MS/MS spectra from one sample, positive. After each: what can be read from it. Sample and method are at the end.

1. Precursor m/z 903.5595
520.247; 10 C34H34NO4+ / 531.241; 9 C33H31N4O3+ / 532.241; 5 C30H34N3O6+ / 533.257; 7 C33H33N4O3+ / 548.237; 6 C30H34N3O7+ / 549.249; 7 C33H33N4O4+ / 559.232; 7 C34H31N4O4+ / 591.260; 100 C35H35N4O5+ / 592.264; 37 / 593.271; 21 / 594.275; 8 / 608.263; 13 C37H38NO7+ / 609.270; 53 C35H37N4O6+ / 610.272; 18 / 885.549; 15 C55H73N4O6+ (loss of H2O) / 886.555; 8 / 901.545; 6 / 903.557; 32 C55H75N4O7+ precursor
Which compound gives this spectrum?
C55H75N4O7+; most likely C55H74N4O7 as [M+H]+. No structure assigned. Observed at 595 s.

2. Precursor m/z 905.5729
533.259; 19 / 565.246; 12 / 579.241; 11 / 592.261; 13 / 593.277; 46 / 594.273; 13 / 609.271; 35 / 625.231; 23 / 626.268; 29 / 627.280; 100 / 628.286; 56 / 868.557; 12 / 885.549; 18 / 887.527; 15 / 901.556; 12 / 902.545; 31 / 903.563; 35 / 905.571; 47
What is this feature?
C55H75N4O7+; most likely C55H74N4O7 as [M+H]+. No structure assigned. The selected precursor is its M+2 isotope peak. Observed at 586 s.

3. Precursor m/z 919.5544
520.247; 41 C34H34NO4+ / 551.263; 57 / 552.272; 32 / 581.241; 30 C33H33N4O6+ / 592.264; 32 C32H38N3O8+ / 593.274; 100 C35H37N4O5+ / 594.280; 25 / 605.241; 39 C35H33N4O6+ / 606.239; 24 / 607.251; 30 / 609.264; 20 / 640.260; 25 / 641.258; 48 C35H37N4O8+ / 747.378; 25 C44H51N4O7+ / 901.543; 31 C55H73N4O7+ (loss of H2O) / 902.546; 19 / 917.547; 31 / 919.554; 83
Best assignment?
C55H75N4O8+; most likely C55H74N4O8 as [M+H]+. No structure assigned. This scan alone may not settle the call. Observed at 565 s.

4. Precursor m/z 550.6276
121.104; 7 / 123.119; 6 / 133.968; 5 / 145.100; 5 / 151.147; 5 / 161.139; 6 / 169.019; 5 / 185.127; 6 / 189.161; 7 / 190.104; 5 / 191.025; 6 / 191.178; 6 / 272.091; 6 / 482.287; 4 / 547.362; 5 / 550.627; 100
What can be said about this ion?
Ion formula probably C38H80N+. Observed at 642 s.

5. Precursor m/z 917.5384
503.241; 13 / 517.219; 33 C29H31N3O6+• / 535.230; 15 C31H35O8+ / 551.222; 18 / 552.230; 53 C38H32O4+• / 579.225; 28 C33H31N4O6+ / 595.263; 12 / 607.257; 13 C35H35N4O6+ / 608.258; 14 / 611.246; 11 / 621.229; 31 / 622.226; 13 / 639.246; 100 C35H35N4O8+ / 640.247; 50 / 641.259; 12 C35H37N4O8+ / 899.530; 32 C55H71N4O7+ (loss of H2O) / 900.534; 13 / 901.543; 17
Best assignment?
Ion formula probably C55H73N4O8+. Observed at 660 s.

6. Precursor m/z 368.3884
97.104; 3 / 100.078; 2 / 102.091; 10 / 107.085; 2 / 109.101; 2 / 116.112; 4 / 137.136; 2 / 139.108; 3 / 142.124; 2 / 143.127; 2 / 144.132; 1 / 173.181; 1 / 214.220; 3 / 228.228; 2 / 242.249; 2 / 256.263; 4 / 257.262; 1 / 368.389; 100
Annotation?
Ion formula probably C24H50NO+. Observed at 568 s.

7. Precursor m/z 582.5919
254.243; 1 / 281.296; 20 C18H37N2+ / 282.279; 100 C18H36NO+ / 283.283; 20 / 284.287; 2 / 299.306; 35 C18H39N2O+ / 300.310; 8 / 310.312; 1 / 537.535; 5 C34H69N2O2+ (loss of C2H7N) / 538.535; 2
Best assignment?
Likely N-[2-(hexadecanoylamino)ethyl]octadecanamide, CCCCCCCCCCCCCCCCCC(=O)NCCNC(=O)CCCCCCCCCCCCCCC or a close isomer (C36H72N2O2, [M+NH4]+). Observed at 626 s.
Structure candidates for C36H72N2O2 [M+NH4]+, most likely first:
N-[2-(hexadecanoylamino)ethyl]octadecanamide, CCCCCCCCCCCCCCCCCC(=O)NCCNC(=O)CCCCCCCCCCCCCCC 0.71
none of these 0.29

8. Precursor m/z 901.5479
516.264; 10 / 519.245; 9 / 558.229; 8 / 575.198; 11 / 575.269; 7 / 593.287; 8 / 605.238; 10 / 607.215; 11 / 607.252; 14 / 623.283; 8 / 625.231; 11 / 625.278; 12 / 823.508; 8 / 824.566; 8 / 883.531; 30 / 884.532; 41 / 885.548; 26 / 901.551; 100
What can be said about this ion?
Ion formula probably C55H73N4O7+. This scan alone may not settle the call. Observed at 636 s.

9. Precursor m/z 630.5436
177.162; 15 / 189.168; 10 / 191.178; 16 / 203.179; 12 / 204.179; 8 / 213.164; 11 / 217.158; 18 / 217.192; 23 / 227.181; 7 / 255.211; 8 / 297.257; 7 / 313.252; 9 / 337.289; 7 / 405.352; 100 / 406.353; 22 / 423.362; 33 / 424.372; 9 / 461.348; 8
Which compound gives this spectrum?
C40H72NO4+; most likely C40H68O4 as [M+NH4]+. No structure assigned. Much of the strong signal is not assigned to this ion. Observed at 608 s.

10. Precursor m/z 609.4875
111.043; 9 C6H7O2+ / 125.060; 6 C7H9O2+ / 135.119; 4 / 149.096; 5 C10H13O+ / 163.114; 6 / 165.091; 100 C10H13O2+ / 166.094; 11 / 175.077; 4 / 181.123; 35 C11H17O2+ / 182.123; 4 / 189.130; 3 / 203.104; 15 / 217.126; 7 / 282.281; 6 / 310.313; 4 / 386.239; 3 / 427.351; 3 / 429.366; 3
What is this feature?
Ion formula probably C40H65O4+. This scan alone may not settle the call. Observed at 574 s.

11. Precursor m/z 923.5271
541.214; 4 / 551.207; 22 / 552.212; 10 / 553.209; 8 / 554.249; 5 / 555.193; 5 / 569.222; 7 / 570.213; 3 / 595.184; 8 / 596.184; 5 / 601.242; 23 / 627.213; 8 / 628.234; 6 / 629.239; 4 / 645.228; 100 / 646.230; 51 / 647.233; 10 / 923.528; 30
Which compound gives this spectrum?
Ion formula probably C55H72N4NaO7+. This scan alone may not settle the call. Observed at 668 s.

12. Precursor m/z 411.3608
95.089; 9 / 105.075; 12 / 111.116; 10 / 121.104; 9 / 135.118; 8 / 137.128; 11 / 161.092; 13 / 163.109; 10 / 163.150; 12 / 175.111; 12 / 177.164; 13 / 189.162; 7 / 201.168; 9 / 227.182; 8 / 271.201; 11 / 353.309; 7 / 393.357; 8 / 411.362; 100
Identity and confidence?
Ion formula probably C29H47O+. Observed at 576 s.

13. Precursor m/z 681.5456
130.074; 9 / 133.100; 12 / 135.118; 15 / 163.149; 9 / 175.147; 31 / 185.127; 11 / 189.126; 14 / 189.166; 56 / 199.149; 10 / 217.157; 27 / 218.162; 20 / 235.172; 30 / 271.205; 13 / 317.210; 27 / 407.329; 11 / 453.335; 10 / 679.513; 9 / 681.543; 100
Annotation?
The ion is C44H73O5+. This scan alone may not settle the call. Observed at 589 s.

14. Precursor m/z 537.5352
281.294; 14 C18H37N2+ / 282.279; 100 C18H36NO+ / 283.283; 21 / 284.286; 3 / 299.305; 13 C18H39N2O+ / 300.309; 3 / 310.312; 2
Identity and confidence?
Tentatively N-[2-(hexadecanoylamino)ethyl]hexadecanamide, CCCCCCCCCCCCCCCC(=O)NCCNC(=O)CCCCCCCCCCCCCCC or a related isomer (C34H68N2O2, [M+H]+). Observed at 626 s.
Structure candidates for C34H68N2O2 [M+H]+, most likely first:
N-[2-(hexadecanoylamino)ethyl]hexadecanamide, CCCCCCCCCCCCCCCC(=O)NCCNC(=O)CCCCCCCCCCCCCCC 0.68
none of these 0.32

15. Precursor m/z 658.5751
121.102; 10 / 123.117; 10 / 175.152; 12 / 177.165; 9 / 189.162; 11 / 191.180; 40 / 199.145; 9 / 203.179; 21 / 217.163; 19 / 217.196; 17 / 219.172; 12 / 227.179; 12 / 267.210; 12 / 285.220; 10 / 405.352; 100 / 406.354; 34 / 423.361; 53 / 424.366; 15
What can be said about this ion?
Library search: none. No confident formula. Low-mass fragments fit 123.117 C9H15+, 121.102 C9H13+. Observed at 651 s.

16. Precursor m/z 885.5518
532.251; 1 / 533.254; 4 C33H33N4O3+ / 534.241; 1 C33H32N3O4+ / 549.253; 1 C35H35NO5+• / 575.270; 1 / 576.251; 1 C35H34N3O5+ / 592.268; 7 C37H38NO6+ / 593.275; 11 C35H37N4O5+ / 594.273; 5 / 607.265; 2 C36H37N3O6+• / 608.262; 2 C35H36N4O6+• / 609.271; 2 C35H37N4O6+ / 610.281; 1 / 825.530; 10 C53H69N4O4+ (loss of C2H4O2) / 826.539; 3 / 827.531; 1 C54H71N2O5+ (loss of CH2N2O) / 853.538; 1 / 885.550; 100 C55H73N4O6+ precursor
Best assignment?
C55H73N4O6+; most likely C55H72N4O6 as [M+H]+. No structure assigned. Class: Tetrapyrroles and derivatives. This scan alone may not settle the call. Observed at 649 s.
Structure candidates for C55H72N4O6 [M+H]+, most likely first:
Pheophytin-b, C=Cc1c(C)c2cc3nc(c4c5[nH]c(cc6nc(cc1[nH]2)C(C=O)=C6CC)c(C)c5C(=O)C4C(=O)OC)C(CCC(=O)OCC=C(C)CCCC(C)CCCC(C)CCCC(C)C)C3C 0.16
C=CC1=C(C)c2cc3[nH]c(c4c5nc(cc6[nH]c(cc1n2)c(C=O)c6CC)C(C)=C5C(=O)C4C(=O)OC)C(CCC(=O)OCC=C(C)CCCC(C)CCCC(C)CCCC(C)C)C3C 0.08
CCC1=C(C)c2cc3[nH]c(cc4nc(c5c6[nH]c(cc1n2)c(C)c6C(O)=C5C(=O)OC)C(CCC(=O)OCC=C(C)CCCC(C)CCCC(C)CCCC(C)C)=C4C)c(C)c3C(C)=O 0.03
CCC1=C(C)c2cc3[nH]c(cc4nc(c5c6[nH]c(cc1n2)c(C)c6C(=O)C=5C(=O)OC)C(CCC(=O)OCC=C(C)CCCC(C)CCCC(C)CCCC(C)C)=C4C)c(C)c3=C(C)O 0.03
C=CC1=C(CO)c2cc3[nH]c(cc4nc(c5c6[nH]c(cc1n2)c(C)c6C(O)=C5C(=O)OC)C(CCC(=O)OCC=C(C)CCCC(C)CCCC(C)CCCC(C)C)C4C)c(C)c3C=C 0.03
none of these 0.67

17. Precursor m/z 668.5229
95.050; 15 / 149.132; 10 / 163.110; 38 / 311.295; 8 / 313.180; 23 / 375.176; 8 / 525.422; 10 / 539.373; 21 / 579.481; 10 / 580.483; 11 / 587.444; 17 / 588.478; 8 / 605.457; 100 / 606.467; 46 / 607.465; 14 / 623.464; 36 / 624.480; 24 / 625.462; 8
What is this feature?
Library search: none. No confident formula. Losses from the precursor: C2H7N to 623.464. Low-mass fragments fit 149.132 C11H17+, 95.050 C6H7O+. Observed at 605 s.

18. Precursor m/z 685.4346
437.334; 2 / 438.347; 1 / 439.350; 1 / 496.273; 1 / 497.283; 1 C30H42O4P+ / 553.331; 1 / 609.392; 1 / 685.435; 100 C42H63NaO4P+ precursor
Annotation?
Likely Tris(2,4-di-tert-butylphenyl)phosphate, CC(C)(C)c1ccc(OP(=O)(Oc2ccc(C(C)(C)C)cc2C(C)(C)C)Oc2ccc(C(C)(C)C)cc2C(C)(C)C)c(C(C)(C)C)c1 (C42H63O4P, [M+Na]+). Class: Organic phosphoric acids and derivatives. Another ion of the same compound would help confirm this. Observed at 617 s.

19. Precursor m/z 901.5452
533.254; 24 / 547.228; 17 / 567.259; 48 C33H35N4O5+ / 575.261; 14 C32H37N3O7+• / 579.268; 15 / 592.268; 17 C37H38NO6+ / 593.276; 56 C35H37N4O5+ / 594.279; 17 / 607.253; 36 C35H35N4O6+ / 608.256; 23 / 626.275; 38 / 627.279; 100 C35H39N4O7+ / 825.517; 14 / 883.540; 19 C55H71N4O6+ (loss of H2O) / 884.546; 15 C55H72N4O6+• / 885.557; 28 / 886.521; 16 C54H70N4O7+• / 901.546; 47 C55H73N4O7+ precursor
Annotation?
Ion formula probably C55H73N4O7+. This spectrum alone may not be enough to confirm it. Observed at 581 s.
Structure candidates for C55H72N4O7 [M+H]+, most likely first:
C=Cc1c(C)c2cc3nc(c4c5[nH]c(cc6nc(cc1[nH]2)C(C=O)=C6CC)c(C)c5C(=O)C4(O)C(=O)OC)C(CCC(=O)OCC=C(C)CCCC(C)CCCC(C)CCCC(C)C)C3C 0.28
none of these 0.72

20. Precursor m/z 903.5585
535.238; 5 / 545.219; 29 C33H29N4O4+ / 546.217; 10 C34H30N2O5+• / 562.225; 5 C35H32NO6+ / 563.234; 6 / 573.217; 9 / 574.216; 7 / 591.257; 7 C35H35N4O5+ / 605.238; 100 C35H33N4O6+ / 606.245; 49 C35H34N4O6+• / 607.245; 16 / 608.257; 5 / 622.242; 5 / 623.250; 29 C35H35N4O7+ / 624.252; 16 / 885.550; 11 C55H73N4O6+ (loss of H2O) / 886.558; 11 C55H74N4O6+• / 903.563; 35 C55H75N4O7+ precursor
Best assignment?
Ion formula probably C55H75N4O7+. Observed at 669 s.
Structure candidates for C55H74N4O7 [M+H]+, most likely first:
C=Cc1c(C)c2cc3nc(c4c5[nH]c(cc6nc(cc1[nH]2)C(C=O)=C6CC)c(C)c5C(=O)C4(O)C(=O)OC)C(CCC(=O)OCCC(C)CCCC(C)CCCC(C)CCCC(C)C)C3C (in silico) 0.10
none of these 0.90

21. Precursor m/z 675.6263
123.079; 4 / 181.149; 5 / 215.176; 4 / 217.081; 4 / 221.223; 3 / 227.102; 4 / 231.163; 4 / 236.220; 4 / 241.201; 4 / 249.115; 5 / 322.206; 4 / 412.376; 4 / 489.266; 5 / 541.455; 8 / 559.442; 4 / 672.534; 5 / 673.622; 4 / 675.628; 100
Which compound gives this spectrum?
Ion formula probably C42H84NaO4+. Another ion of the same compound would help confirm this. Observed at 602 s.

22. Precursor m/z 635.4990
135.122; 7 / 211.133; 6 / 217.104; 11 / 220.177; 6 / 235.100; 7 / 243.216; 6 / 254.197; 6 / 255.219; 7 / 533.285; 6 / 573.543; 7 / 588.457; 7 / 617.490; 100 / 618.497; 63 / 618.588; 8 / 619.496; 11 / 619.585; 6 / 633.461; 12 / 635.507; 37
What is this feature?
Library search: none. Tentative formulas, best first: C37H67N2O6+ (49% of fragment height). Top candidate: [M+H]+ of C37H66N2O6. Under C37H67N2O6+: main product ions: 617.490 C37H65N2O5+, 211.133 C12H19O3+. Losses from the precursor: H2O to 617.490. Observed at 652 s.

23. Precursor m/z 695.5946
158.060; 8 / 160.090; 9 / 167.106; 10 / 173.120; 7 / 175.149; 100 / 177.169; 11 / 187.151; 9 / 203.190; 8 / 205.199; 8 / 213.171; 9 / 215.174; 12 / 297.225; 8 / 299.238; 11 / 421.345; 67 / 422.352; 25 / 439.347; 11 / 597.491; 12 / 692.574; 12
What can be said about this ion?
Ion formula probably C46H79O4+. This scan alone may not settle the call. Observed at 612 s.

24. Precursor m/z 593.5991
117.064; 3 / 189.165; 4 / 253.155; 3 / 282.279; 7 C18H36NO+ / 286.019; 3 / 309.326; 16 C20H41N2+ / 310.310; 100 C20H40NO+ / 311.316; 15 / 312.322; 3 / 313.279; 3 / 317.164; 3 / 327.336; 24 C20H43N2O+ / 328.336; 7 / 485.037; 3 / 533.258; 4 / 564.208; 3 / 591.416; 3 / 591.483; 5
Which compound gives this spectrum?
Ion formula probably C38H77N2O2+. This spectrum alone may not be enough to confirm it. Observed at 570 s.
Structure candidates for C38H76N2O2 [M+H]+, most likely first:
CCCCCCCCCCCCCCCCCC(=O)NCCNC(=O)CCCCCCCCCCCCCCCCC 0.45
N-(2-aminoethyl)-N-octadecanoyloctadecanamide, CCCCCCCCCCCCCCCCCC(=O)N(CCN)C(=O)CCCCCCCCCCCCCCCCC 0.03
none of these 0.52

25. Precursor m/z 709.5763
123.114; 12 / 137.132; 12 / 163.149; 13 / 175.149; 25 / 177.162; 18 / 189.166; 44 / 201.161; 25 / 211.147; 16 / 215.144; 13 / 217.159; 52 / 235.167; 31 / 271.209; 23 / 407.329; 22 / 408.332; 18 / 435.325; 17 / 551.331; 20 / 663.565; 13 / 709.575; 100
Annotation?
Ion formula probably C46H77O5+. Observed at 628 s.

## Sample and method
Species: Atta texana
MS platform: maXis
Extract: dichloromethane-methanol (2:1)
Setting: fungus garden layer C
Method: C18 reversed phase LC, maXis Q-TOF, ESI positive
Material: fungus garden
Title: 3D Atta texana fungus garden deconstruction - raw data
